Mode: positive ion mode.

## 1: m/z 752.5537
752.5552  100 "C43H79NO7P+ precursor"
750.5424  44
734.6302  12
697.4758  28
623.5096  12
611.5502  35
552.5273  16
484.2792  14 "C25H43NO6P+"
441.2456  10 "C23H38O6P+"
392.2968  52
389.3146  18
364.2694  20
361.2730  87 "C23H37O3+"
308.2941  17 "C20H38NO+"
294.3152  14 "C20H40N+"
189.1682  11
184.0788  26 "C12H10NO+"
164.0113  27 "C4H7NO4P+"
117.0700  11 "C9H9+"
97.1024  11 "C7H13+"
86.0977  10 "C5H12N+"
83.0853  10 "C6H11+"
Interpretation: Ion formula probably C43H79NO7P+. Retention time: 841 s.

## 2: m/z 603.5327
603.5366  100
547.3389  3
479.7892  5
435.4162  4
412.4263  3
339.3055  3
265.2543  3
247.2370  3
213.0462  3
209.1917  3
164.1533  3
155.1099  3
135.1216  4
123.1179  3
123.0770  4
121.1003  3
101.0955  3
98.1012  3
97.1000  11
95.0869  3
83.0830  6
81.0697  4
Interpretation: Ion formula probably C39H71O4+. Retention time: 866 s.

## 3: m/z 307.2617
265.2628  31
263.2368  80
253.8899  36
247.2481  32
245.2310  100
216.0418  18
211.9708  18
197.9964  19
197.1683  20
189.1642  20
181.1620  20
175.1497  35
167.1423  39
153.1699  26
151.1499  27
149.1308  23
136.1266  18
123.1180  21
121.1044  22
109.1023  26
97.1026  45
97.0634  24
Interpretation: Ion formula probably C18H36NaO2+. Another ion of the same compound would help confirm this. Much of the strong signal is not assigned to this ion. Retention time: 899 s.

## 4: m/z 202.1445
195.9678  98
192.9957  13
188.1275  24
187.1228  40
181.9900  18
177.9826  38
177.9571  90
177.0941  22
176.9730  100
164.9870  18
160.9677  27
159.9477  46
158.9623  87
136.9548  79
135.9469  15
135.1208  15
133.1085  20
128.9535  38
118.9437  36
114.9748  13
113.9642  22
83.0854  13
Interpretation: Ion formula probably C10H20NO3+. Much of the strong signal is not assigned to this ion. Retention time: 900 s.

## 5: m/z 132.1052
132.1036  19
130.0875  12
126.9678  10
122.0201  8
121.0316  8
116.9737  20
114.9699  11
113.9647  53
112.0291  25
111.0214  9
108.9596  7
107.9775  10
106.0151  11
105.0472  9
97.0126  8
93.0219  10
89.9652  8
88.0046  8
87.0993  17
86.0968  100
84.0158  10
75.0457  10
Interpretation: Low-mass fragments fit 75.0457 C3H7O2+. Retention time: 901 s.

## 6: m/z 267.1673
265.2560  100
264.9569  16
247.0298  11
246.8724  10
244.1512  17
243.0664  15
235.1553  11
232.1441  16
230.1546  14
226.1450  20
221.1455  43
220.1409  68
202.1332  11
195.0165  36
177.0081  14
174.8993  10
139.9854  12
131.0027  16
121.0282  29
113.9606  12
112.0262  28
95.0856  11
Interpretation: Not annotated. Retention time: 902 s.

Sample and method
Species: Mus musculus
MS platform: maXis
Preparation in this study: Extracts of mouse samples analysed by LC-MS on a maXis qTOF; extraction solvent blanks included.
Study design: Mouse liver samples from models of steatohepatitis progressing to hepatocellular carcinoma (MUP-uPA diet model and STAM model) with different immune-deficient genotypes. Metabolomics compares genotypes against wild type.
Model: MUP-uPA
Genotype: Cd8a knockout
Dataset: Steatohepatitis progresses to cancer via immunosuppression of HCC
Tags: HCC, NAFLD, NASH
Accession: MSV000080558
